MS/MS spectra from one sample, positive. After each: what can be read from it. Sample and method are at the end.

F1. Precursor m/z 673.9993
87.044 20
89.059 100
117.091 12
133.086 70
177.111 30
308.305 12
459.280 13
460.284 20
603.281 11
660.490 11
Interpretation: Small ions: 133.086 C6H13O3+, 117.091 C6H13O2+, 89.059 C4H9O2+, 87.044 C4H7O2+. No formula scored well. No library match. The spectrum may be mixed. It comes off at 7.0 min. Energy setting: 35.

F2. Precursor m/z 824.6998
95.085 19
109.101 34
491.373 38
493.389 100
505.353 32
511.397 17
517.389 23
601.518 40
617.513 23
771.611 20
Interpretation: Small ions: 109.101 C8H13+, 95.085 C7H11+. No formula scored well. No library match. It comes off at 7.0 min. Energy setting: 35.

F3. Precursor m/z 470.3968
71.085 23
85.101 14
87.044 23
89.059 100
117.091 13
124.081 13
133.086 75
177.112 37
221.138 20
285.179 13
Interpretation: Small ions: 133.086 C6H13O3+, 117.091 C6H13O2+, 89.059 C4H9O2+, 87.044 C4H7O2+, 85.101 C6H13+, 71.085 C5H11+. No formula scored well. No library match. The spectrum may be mixed. It comes off at 7.0 min. Energy setting: 35.

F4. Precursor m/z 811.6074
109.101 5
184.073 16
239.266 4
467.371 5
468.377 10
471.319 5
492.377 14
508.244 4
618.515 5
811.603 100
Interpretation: Small ions: 109.101 C8H13+. No formula scored well. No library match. The spectrum may be mixed. It comes off at 7.0 min. Energy setting: 35.

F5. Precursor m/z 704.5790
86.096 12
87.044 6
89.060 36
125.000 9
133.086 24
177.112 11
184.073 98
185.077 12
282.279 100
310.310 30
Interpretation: Small ions: 133.086 C6H13O3+, 89.060 C4H9O2+, 87.044 C4H7O2+, 86.096 C5H12N+. No formula scored well. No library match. The spectrum may be mixed. It comes off at 7.1 min. Energy setting: 35.

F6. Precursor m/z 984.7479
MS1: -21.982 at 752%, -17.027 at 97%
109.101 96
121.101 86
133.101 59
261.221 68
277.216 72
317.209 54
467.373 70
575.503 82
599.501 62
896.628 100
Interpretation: Small ions: 133.101 C10H13+, 121.101 C9H13+, 109.101 C8H13+. No formula scored well. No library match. It comes off at 7.1 min. Energy setting: 35.

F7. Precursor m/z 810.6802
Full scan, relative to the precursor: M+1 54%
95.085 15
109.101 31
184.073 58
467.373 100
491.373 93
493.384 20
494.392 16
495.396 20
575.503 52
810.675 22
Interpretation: Small ions: 109.101 C8H13+, 95.085 C7H11+. No formula scored well. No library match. It comes off at 7.0 min. Energy setting: 35.

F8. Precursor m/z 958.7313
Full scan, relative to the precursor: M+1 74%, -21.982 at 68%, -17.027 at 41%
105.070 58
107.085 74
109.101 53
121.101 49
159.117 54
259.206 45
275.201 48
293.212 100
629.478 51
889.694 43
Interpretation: Small ions: 159.117 C12H15+, 121.101 C9H13+, 109.101 C8H13+, 107.085 C8H11+, 105.070 C8H9+. No formula scored well. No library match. It comes off at 7.0 min. Energy setting: 35.

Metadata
Source: Homo sapiens
MS platform: Obitrap ID-X Tribrid
This injection: material: tibial bone; clinical group: deceased body donor; method: reversed-phase C18, positive ESI, lipidomics; time: 2-10 days (fresh, pre-placement); decomposition stage: Fresh
Study: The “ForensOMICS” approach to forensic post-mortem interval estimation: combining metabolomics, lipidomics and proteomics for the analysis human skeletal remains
